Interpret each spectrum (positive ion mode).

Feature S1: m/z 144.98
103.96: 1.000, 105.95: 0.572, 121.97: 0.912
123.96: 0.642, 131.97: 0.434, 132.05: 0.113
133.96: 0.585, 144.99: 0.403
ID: Ion formula probably C5H2N2NaS+. A better scan would help confirm this. RT 13.1 min.

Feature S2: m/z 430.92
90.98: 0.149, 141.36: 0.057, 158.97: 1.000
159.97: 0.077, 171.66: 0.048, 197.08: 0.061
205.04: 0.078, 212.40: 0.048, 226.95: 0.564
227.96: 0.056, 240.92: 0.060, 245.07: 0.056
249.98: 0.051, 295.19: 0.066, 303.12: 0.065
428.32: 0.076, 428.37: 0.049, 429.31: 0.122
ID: Likely inorganic or metal-containing ion. A better scan would help confirm this. RT 12.0 min.

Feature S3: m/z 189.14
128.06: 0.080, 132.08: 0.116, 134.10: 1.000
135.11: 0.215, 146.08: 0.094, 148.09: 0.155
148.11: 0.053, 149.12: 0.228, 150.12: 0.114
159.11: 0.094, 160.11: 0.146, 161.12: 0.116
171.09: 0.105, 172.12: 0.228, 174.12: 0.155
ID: C12H17N2+; most likely C12H16N2 as [M+H]+. No structure assigned. A better scan would help confirm this. RT 11.9 min.
Possible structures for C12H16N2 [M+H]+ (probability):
  2-(N,2,4,6-tetramethylanilino)acetonitrile, Cc1cc(C)c(N(C)CC#N)c(C)c1 0.25
  other 0.75

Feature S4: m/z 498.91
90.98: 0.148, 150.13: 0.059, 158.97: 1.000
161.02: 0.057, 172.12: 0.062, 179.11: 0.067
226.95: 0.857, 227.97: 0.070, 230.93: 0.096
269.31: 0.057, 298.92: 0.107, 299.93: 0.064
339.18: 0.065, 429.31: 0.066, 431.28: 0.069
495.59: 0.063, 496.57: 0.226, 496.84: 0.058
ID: Likely inorganic or metal-containing ion. A better scan would help confirm this. RT 11.5 min.

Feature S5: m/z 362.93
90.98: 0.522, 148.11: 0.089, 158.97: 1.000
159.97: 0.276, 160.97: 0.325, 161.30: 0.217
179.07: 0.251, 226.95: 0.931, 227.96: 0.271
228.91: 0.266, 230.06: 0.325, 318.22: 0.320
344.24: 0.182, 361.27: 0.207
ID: Likely inorganic or metal-containing ion. A better scan would help confirm this. RT 12.0 min.

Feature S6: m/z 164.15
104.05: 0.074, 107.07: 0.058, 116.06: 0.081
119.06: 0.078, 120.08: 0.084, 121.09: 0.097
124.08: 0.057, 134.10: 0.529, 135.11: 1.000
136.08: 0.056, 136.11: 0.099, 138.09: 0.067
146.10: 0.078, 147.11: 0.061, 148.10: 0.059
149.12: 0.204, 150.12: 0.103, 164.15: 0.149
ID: C11H18N+; most likely C11H17N as [M+H]+. No structure assigned. A better scan would help confirm this. RT 12.5 min.

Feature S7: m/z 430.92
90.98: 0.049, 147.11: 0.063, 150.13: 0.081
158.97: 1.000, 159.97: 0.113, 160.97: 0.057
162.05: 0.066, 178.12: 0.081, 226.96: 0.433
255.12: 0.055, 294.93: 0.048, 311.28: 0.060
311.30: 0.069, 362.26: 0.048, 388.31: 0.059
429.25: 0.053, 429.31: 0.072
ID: Likely inorganic or metal-containing ion. A better scan would help confirm this. RT 13.0 min.

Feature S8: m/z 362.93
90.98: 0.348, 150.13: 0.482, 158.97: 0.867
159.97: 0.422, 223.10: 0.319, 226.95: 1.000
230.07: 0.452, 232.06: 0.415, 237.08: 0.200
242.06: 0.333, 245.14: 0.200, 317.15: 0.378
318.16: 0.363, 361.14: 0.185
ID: Likely inorganic or metal-containing ion. A better scan would help confirm this. RT 11.5 min.

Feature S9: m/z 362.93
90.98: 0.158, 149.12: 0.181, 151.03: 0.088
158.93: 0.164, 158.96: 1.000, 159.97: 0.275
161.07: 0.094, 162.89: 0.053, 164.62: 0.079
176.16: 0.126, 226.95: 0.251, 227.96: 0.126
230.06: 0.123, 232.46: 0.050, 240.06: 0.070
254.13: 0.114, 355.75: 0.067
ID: Likely inorganic or metal-containing ion. A better scan would help confirm this. RT 12.6 min.

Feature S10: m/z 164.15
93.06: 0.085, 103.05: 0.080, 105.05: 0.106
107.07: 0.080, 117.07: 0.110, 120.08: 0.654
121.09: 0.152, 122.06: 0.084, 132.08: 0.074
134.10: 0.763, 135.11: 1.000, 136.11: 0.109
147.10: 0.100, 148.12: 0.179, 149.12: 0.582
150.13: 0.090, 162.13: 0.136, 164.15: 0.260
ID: Ion formula C11H18N+; adduct and structure open. A better scan would help confirm this. RT 13.1 min.

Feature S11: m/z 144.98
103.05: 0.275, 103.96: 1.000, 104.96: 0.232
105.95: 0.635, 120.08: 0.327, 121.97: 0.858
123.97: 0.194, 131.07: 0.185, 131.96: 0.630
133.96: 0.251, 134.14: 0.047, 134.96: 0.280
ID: Likely inorganic or metal-containing ion. A better scan would help confirm this. RT 12.0 min.

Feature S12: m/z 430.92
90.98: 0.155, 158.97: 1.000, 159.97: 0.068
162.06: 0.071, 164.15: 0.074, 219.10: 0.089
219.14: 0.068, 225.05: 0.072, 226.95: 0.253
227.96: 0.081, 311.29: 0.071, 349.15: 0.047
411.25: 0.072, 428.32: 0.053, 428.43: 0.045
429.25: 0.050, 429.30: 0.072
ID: Likely inorganic or metal-containing ion. A better scan would help confirm this. RT 12.5 min.

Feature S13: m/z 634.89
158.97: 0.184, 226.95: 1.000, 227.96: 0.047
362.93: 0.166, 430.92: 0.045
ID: Likely inorganic or metal-containing ion. A better scan would help confirm this. RT 13.2 min.

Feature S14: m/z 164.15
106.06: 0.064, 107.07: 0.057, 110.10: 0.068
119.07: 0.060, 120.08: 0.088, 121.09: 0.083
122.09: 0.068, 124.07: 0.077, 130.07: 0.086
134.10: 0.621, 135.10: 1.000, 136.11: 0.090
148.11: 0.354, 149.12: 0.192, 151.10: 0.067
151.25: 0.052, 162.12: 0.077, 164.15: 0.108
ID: C11H18N+; most likely C11H17N as [M+H]+. No structure assigned. A better scan would help confirm this. RT 12.6 min.

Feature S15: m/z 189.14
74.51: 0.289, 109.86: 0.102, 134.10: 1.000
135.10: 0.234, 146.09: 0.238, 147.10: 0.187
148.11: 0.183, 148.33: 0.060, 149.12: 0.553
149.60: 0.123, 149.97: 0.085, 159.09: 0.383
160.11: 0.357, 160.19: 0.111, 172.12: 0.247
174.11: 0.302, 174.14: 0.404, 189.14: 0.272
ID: Ion formula C12H17N2+; adduct and structure open. A better scan would help confirm this. RT 11.3 min.

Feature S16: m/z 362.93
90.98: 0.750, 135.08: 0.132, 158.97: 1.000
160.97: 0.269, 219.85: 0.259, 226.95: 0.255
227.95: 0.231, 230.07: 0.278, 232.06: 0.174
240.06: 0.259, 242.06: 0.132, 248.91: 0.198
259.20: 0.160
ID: Likely inorganic or metal-containing ion. A better scan would help confirm this. RT 12.6 min.

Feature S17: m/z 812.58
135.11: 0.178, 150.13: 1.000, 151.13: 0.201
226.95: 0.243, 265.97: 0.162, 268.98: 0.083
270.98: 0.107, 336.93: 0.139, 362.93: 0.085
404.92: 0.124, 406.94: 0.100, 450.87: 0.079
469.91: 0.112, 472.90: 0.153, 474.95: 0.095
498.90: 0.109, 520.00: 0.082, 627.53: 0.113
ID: Ion formula probably C45H83NO9P+. This spectrum alone may not be enough to confirm it. RT 11.9 min.

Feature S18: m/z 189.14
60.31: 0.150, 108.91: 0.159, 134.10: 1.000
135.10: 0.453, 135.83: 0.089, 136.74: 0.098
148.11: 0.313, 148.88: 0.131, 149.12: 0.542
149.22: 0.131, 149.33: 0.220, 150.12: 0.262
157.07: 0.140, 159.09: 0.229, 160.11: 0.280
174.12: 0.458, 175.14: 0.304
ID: Ion formula probably C12H17N2+. A better scan would help confirm this. RT 11.3 min.

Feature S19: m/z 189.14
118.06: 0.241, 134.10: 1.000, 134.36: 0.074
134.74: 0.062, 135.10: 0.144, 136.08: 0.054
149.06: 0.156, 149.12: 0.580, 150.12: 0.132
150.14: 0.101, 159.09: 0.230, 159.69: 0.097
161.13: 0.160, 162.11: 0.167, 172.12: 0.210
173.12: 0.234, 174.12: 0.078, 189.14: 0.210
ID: C12H17N2+; most likely C12H16N2 as [M+H]+. No structure assigned. A better scan would help confirm this. RT 11.2 min.
Possible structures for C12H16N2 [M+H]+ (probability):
  2-(N,2,4,6-tetramethylanilino)acetonitrile, Cc1cc(C)c(N(C)CC#N)c(C)c1 0.27
  other 0.73

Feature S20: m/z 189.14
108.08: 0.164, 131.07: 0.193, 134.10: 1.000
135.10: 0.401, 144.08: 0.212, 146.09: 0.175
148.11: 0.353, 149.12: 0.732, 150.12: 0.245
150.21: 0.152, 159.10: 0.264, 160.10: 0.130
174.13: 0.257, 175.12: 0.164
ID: Ion formula C12H17N2+; adduct and structure open. A better scan would help confirm this. RT 11.9 min.

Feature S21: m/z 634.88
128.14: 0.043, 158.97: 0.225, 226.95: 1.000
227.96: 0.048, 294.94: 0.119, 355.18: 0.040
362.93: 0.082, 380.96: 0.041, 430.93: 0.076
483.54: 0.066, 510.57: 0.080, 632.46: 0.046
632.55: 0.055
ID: Likely inorganic or metal-containing ion. A better scan would help confirm this. RT 11.2 min.

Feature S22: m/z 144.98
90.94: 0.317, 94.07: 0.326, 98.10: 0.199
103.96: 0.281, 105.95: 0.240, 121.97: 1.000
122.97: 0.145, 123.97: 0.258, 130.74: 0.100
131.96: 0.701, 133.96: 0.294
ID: Ion formula probably C5H2N2NaS+. A better scan would help confirm this. RT 13.1 min.

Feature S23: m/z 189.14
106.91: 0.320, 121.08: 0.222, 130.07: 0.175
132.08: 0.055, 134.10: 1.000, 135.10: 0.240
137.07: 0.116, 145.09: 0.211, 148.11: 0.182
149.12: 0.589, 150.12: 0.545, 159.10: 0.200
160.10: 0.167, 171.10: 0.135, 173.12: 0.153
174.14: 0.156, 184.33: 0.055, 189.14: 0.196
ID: Ion formula C12H17N2+; adduct and structure open. A better scan would help confirm this. RT 12.5 min.

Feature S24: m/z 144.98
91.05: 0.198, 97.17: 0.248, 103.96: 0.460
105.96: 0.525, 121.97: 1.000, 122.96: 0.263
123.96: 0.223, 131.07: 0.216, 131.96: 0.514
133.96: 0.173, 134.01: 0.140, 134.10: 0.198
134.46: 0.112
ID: Ion formula probably C5H2N2NaS+. This spectrum alone may not be enough to confirm it. RT 11.5 min.

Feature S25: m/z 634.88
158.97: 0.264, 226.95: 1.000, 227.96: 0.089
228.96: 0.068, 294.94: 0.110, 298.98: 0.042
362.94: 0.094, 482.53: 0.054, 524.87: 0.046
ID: Likely inorganic or metal-containing ion. A better scan would help confirm this. RT 11.7 min.

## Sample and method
Sample origin: Homo sapiens
Instrument: maXis
Material: sputum
Method: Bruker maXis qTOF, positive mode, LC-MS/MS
Extract: ethyl acetate then methanol
Clinical group: cystic fibrosis
Study: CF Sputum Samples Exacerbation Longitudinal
Tags: cystic fibrosis, sputum
